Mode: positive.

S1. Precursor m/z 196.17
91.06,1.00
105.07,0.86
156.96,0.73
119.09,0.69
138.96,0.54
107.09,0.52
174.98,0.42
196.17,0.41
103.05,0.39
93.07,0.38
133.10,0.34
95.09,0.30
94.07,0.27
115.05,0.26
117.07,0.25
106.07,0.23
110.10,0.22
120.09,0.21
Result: Best ion formula, uncertain: C12H22NO+. This spectrum alone may not be enough to confirm it. RT = 3.7 min

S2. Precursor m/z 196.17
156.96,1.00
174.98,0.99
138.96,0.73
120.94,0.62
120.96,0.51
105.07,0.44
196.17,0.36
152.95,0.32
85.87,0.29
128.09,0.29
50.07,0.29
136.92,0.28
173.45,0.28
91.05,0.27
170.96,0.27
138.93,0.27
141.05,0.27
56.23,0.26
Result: Best ion formula, uncertain: C12H22NO+. This spectrum alone may not be enough to confirm it. RT = 3.5 min

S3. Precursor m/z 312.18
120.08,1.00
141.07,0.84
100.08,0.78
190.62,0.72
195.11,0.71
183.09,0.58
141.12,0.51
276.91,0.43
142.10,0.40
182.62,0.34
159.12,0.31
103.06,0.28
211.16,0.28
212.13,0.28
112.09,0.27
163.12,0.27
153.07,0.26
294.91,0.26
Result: Best ion formula, uncertain: C16H26NO5+. This spectrum alone may not be enough to confirm it. RT = 4.0 min

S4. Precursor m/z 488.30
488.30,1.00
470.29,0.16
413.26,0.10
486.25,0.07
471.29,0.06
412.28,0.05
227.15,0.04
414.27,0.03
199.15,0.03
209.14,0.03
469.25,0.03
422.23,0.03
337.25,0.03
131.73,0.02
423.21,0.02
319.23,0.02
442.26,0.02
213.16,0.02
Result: Best ion formula, uncertain: C26H43NNaO6+. This spectrum alone may not be enough to confirm it. RT = 5.4 min.
Chance of each structure for C26H43NO6 [M+Na]+: 34% glycocholic acid, CC(CCC(=O)NCC(=O)O)C1CCC2C3C(O)CC4CC(O)CCC4(C)C3CC(O)C12C | 66% something else

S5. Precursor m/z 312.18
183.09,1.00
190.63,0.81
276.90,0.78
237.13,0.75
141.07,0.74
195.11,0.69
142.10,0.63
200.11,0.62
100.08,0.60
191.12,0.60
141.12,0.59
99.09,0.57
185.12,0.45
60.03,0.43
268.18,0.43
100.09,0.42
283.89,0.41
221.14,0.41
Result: Best ion formula, uncertain: C16H26NO5+. This spectrum alone may not be enough to confirm it. RT = 3.9 min

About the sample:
Organism listed for the study: Actinomyces
Mass spectrometer: maXis
Study design: Fractions of extracts from 39 marine-derived actinomycete bacterial strains were analysed by LC-MS for natural product discovery. Solvent blanks are interspersed between samples. No experimental comparison is designed.
Title: ICBG Stuffs Upload
